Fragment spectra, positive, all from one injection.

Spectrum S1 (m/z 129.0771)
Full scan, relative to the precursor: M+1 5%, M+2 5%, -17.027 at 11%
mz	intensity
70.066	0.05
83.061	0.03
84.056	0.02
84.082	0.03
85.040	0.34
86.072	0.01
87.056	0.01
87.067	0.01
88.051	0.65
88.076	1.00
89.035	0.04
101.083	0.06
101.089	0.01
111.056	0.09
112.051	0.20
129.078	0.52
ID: Ion formula C4H9N4O+; adduct and structure open. Class: Carboxylic acids and derivatives. (p = 0.96). tR 8.3 min. Collision energy 35.
Fragment ions: m/z 85.040 C3H5N2O+ (CH4N2 lost); m/z 112.051 C4H6N3O+ (NH3 lost); m/z 129.078 C4H9N4O+ precursor

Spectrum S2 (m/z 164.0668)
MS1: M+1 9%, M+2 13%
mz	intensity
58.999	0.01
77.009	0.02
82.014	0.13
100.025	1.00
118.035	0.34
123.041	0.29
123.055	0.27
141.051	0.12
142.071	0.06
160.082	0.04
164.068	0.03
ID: Probably not a sample metabolite as such: magnesium adduct ion, MgC6H10N3O+. (p = 0.56). tR 8.4 min. Collision energy 35.

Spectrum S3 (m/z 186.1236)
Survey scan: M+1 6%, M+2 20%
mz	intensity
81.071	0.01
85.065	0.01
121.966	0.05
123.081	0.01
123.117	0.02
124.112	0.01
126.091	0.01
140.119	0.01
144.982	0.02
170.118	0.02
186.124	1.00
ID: Mass differences fit CH2O2 to 140.119. Small ions: 140.119 C7H14N3+, 123.117 C9H15+, 81.071 C6H9+. No confident formula. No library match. tR 8.5 min. Collision energy 35.

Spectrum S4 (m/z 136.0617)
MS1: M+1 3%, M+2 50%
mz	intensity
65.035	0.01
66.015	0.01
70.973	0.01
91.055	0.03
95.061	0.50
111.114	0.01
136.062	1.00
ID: Small ions: 95.061 C5H7N2+, 91.055 C7H7+. No confident formula. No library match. tR 8.3 min. Collision energy 35.

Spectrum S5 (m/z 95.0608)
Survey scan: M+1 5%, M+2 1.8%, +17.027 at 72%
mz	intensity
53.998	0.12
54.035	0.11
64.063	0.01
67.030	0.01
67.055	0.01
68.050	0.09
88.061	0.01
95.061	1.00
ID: Ion formula C5H7N2+; adduct and structure open. (p = 1.00). tR 7.7 min. Collision energy 35.
Fragment ions: m/z 54.035 C3H4N+ (C2H3N lost); m/z 67.030 C3H3N2+ (C2H4 lost); m/z 68.050 C4H6N+ (HCN lost); m/z 95.061 C5H7N2+ precursor

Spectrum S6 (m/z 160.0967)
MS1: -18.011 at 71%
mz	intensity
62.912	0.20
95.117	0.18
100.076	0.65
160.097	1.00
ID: Best ion formula, uncertain: C7H14NO3+. (p = 0.64). tR 8.1 min. Collision energy 35.
Possible structures for C7H13NO3 [M+H]+ (probability): 37% C2:0 N-Acyl 5-aminovaleric acid, CC(=O)NCCCCC(=O)O; 63% none of these
Fragment ions: m/z 100.076 C5H10NO+ (C2H4O2 lost); m/z 160.097 C7H14NO3+ precursor

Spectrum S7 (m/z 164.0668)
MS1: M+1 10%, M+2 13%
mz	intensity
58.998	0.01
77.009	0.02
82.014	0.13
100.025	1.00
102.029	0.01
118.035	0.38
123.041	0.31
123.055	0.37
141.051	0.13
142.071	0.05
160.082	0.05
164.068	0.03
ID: Probably not a sample metabolite as such: magnesium adduct ion, MgC6H10N3O+. (p = 0.56). tR 7.7 min. Collision energy 35.

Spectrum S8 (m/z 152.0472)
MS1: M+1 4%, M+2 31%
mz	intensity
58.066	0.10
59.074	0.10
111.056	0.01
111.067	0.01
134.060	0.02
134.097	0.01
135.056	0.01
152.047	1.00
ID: Best ion formula, uncertain: C6H11KNO+. Another ion of the same compound would help confirm this. (p = 0.71). tR 8.2 min. Collision energy 35.
Fragment ions: m/z 58.066 C3H8N+ (C3H3KO lost); m/z 152.047 C6H11KNO+ precursor

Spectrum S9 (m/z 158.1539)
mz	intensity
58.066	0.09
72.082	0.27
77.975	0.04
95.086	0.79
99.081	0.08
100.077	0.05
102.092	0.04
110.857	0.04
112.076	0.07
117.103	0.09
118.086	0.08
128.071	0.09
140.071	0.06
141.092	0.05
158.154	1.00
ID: C9H20NO+; most likely C9H19NO as [M+H]+. No structure assigned. (p = 0.72) The spectrum may be mixed. tR 8.8 min. Collision energy 35.
Fragment ions: m/z 58.066 C3H8N+; m/z 72.082 C4H10N+ (C5H10O lost); m/z 95.086 C7H11+ (C2H9NO lost); m/z 99.081 C6H11O+ (C3H9N lost); m/z 100.077 C5H10NO+ (C4H10 lost); m/z 102.092 C5H12NO+ (C4H8 lost); m/z 158.154 C9H20NO+ precursor

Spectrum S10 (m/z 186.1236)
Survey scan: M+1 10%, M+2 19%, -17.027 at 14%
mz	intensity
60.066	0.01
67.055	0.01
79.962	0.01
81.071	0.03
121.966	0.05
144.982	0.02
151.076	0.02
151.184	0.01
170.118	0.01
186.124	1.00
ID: Small ions: 81.071 C6H9+, 67.055 C5H7+. No confident formula. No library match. tR 7.7 min. Collision energy 35.

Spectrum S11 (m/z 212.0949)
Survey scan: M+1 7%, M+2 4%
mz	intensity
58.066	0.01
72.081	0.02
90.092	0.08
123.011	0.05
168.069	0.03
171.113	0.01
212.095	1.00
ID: Ion formula C7H18NO4S+; adduct and structure open. Class: Organic sulfonic acids and derivatives. (p = 1.00). tR 8.0 min. Collision energy 35.
Possible structures for C7H17NO4S [M+H]+ (probability): 30% C[N+](C)(CCO)CCCS(=O)(=O)[O-]; 70% none of these
Fragment ions: m/z 58.066 C3H8N+; m/z 72.081 C4H10N+; m/z 90.092 C4H12NO+; m/z 123.011 C3H7O3S+ (C4H11NO lost); m/z 168.069 C5H14NO3S+ (C2H4O lost); m/z 212.095 C7H18NO4S+ precursor

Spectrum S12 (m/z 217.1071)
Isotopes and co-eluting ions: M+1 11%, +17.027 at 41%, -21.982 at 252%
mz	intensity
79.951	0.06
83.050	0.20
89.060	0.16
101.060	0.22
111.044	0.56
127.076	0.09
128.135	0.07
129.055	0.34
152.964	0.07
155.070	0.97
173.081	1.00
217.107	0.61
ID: Tentatively Lactone G (AA-DEG), O=C1CCCCC(=O)OCCOCCO1 (C10H16O5, [M+H]+). (p = 0.61). tR 8.6 min. Collision energy 35.
Possible structures for C10H16O5 [M+H]+ (probability): 61% Lactone G (AA-DEG), O=C1CCCCC(=O)OCCOCCO1; 39% none of these
Fragment ions: m/z 83.050 C5H7O+; m/z 89.060 C4H9O2+; m/z 101.060 C5H9O2+; m/z 111.044 C6H7O2+; m/z 127.076 C7H11O2+ (C3H6O3 lost); m/z 129.055 C6H9O3+ (C4H8O2 lost); m/z 155.070 C8H11O3+ (C2H6O2 lost); m/z 173.081 C8H13O4+ (C2H4O lost); m/z 217.107 C10H17O5+ precursor

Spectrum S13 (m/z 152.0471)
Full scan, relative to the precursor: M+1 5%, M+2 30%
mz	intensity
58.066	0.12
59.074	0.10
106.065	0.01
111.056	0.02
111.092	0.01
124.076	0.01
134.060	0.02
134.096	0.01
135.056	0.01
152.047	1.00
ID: Tentatively Caprolactam, OC1=NCCCCC1 (C6H11NO, [M+K]+). Another ion of the same compound would help confirm this. (p = 0.52). tR 8.6 min. Collision energy 35.
Fragment ions: m/z 58.066 C3H8N+ (C3H3KO lost); m/z 152.047 C6H11KNO+ precursor

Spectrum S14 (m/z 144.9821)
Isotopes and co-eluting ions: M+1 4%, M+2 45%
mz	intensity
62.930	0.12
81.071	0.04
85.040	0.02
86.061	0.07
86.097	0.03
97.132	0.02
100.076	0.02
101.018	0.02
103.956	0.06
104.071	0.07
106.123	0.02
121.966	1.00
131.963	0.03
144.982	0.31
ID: Reads as inorganic or metal-containing ion. (p = 0.80). tR 8.3 min. Collision energy 35.

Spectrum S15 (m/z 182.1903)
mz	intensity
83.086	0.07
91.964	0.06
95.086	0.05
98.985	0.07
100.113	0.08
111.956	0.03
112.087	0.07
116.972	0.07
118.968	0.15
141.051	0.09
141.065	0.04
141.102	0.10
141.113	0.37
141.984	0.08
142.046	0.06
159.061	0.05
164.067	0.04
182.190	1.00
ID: Best ion formula, uncertain: C12H24N+. The spectrum may be mixed. tR 7.8 min. Collision energy 35.

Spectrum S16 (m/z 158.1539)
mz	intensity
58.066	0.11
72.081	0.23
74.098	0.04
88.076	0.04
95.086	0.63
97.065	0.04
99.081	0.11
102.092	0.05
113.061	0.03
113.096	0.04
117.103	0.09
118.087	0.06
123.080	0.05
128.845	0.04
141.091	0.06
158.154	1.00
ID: C9H20NO+; most likely C9H19NO as [M+H]+. No structure assigned. (p = 0.71) The spectrum may be mixed. tR 7.6 min. Collision energy 35.
Fragment ions: m/z 58.066 C3H8N+; m/z 72.081 C4H10N+ (C5H10O lost); m/z 74.098 C4H12N+ (C5H8O lost); m/z 88.076 C4H10NO+ (C5H10 lost); m/z 95.086 C7H11+ (C2H9NO lost); m/z 99.081 C6H11O+ (C3H9N lost); m/z 102.092 C5H12NO+ (C4H8 lost); m/z 113.096 C7H13O+ (C2H7N lost); m/z 158.154 C9H20NO+ precursor

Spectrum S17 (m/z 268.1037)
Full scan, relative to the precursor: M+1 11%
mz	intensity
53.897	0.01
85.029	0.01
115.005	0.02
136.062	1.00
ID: Best ion formula, uncertain: C10H14N5O4+. (p = 0.60). tR 8.5 min. Collision energy 35.
Possible structures for C10H13N5O4 [M+H]+ (probability): 34% Adenosine, Nc1ncnc2c1ncn2C1OC(CO)C(O)C1O; 66% none of these

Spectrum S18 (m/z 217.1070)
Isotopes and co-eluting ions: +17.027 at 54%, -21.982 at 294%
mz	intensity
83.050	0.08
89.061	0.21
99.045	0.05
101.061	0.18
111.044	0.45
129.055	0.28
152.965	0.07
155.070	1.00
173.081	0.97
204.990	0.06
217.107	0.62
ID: Tentatively Lactone G (AA-DEG), O=C1CCCCC(=O)OCCOCCO1 (C10H16O5, [M+H]+). (p = 0.61). tR 7.8 min. Collision energy 35.
Possible structures for C10H16O5 [M+H]+ (probability): 61% Lactone G (AA-DEG), O=C1CCCCC(=O)OCCOCCO1; 39% none of these
Fragment ions: m/z 83.050 C5H7O+; m/z 89.061 C4H9O2+; m/z 99.045 C5H7O2+; m/z 101.061 C5H9O2+; m/z 111.044 C6H7O2+; m/z 129.055 C6H9O3+ (C4H8O2 lost); m/z 155.070 C8H11O3+ (C2H6O2 lost); m/z 173.081 C8H13O4+ (C2H4O lost); m/z 217.107 C10H17O5+ precursor

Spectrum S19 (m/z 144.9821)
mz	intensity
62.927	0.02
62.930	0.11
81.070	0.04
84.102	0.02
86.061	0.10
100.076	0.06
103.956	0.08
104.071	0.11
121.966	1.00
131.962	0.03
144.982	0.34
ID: Reads as inorganic or metal-containing ion. (p = 0.80). tR 7.6 min. Collision energy 35.

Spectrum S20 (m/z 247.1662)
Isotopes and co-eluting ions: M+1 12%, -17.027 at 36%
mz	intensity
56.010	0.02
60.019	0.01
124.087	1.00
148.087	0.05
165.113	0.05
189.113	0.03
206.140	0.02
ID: Best ion formula, uncertain: C12H19N6+. (p = 0.74). tR 8.8 min. Collision energy 35.
Fragment ions: m/z 124.087 C6H10N3+; m/z 148.087 C8H10N3+ (C4H9N3 lost); m/z 165.113 C8H13N4+ (C4H6N2 lost)

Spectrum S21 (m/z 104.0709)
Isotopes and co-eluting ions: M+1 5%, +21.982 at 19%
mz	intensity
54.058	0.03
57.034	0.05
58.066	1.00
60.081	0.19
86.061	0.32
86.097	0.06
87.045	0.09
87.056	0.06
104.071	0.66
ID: Tentatively 3-aminoisobutanoic acid, CC(CN)C(=O)O or a related isomer (C4H9NO2, [M+H]+). (p = 0.57). tR 8.9 min. Collision energy 35.
Possible structures for C4H9NO2 [M+H]+ (probability): 34% 3-aminoisobutanoic acid, CC(CN)C(=O)O; 66% none of these
Fragment ions: m/z 57.034 C3H5O+ (CH5NO lost); m/z 58.066 C3H8N+ (CH2O2 lost); m/z 60.081 C3H10N+ (CO2 lost); m/z 86.061 C4H8NO+ (H2O lost); m/z 87.045 C4H7O2+ (NH3 lost); m/z 104.071 C4H10NO2+ precursor

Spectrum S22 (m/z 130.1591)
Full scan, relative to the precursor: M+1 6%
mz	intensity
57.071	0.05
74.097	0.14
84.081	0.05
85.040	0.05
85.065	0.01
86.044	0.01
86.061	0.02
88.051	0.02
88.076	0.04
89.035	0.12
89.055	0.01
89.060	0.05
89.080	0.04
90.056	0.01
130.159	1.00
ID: Ion formula C8H20N+; adduct and structure open. tR 8.8 min. Collision energy 35.

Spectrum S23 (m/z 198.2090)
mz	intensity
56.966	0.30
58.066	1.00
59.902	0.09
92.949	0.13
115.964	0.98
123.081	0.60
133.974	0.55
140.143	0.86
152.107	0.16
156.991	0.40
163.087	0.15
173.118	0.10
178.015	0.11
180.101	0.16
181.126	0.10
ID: Small ions: 140.143 C9H18N+. No confident formula. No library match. tR 8.2 min. Collision energy 35.

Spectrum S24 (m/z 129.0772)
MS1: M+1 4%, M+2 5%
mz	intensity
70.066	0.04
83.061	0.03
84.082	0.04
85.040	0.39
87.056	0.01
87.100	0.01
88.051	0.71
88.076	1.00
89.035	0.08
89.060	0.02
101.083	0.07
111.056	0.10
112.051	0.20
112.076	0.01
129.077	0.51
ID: Ion formula C4H9N4O+; adduct and structure open. Class: Carboxylic acids and derivatives. (p = 0.96). tR 7.5 min. Collision energy 35.
Fragment ions: m/z 85.040 C3H5N2O+ (CH4N2 lost); m/z 112.051 C4H6N3O+ (NH3 lost); m/z 129.077 C4H9N4O+ precursor

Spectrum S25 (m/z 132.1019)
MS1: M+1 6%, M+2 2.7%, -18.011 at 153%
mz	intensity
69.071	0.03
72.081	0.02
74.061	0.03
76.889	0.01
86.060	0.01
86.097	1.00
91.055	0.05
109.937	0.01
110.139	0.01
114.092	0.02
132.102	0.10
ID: Tentatively Isoleucine, CCC(C)C(N)C(=O)O or a related isomer (C6H13NO2, [M+H]+). Class: Carboxylic acids and derivatives. (p = 0.53). tR 8.1 min. Collision energy 35.
Possible structures for C6H13NO2 [M+H]+ (probability): 26% Isoleucine, CCC(C)C(N)C(=O)O; 9% Leucine, CC(C)CC(N)C(=O)O; 3% Norleucine, CCCCC(N)C(=O)O; 62% none of these
Fragment ions: m/z 86.097 C5H12N+ (CH2O2 lost); m/z 132.102 C6H14NO2+ precursor

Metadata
Run details: a blank or control run
Accession: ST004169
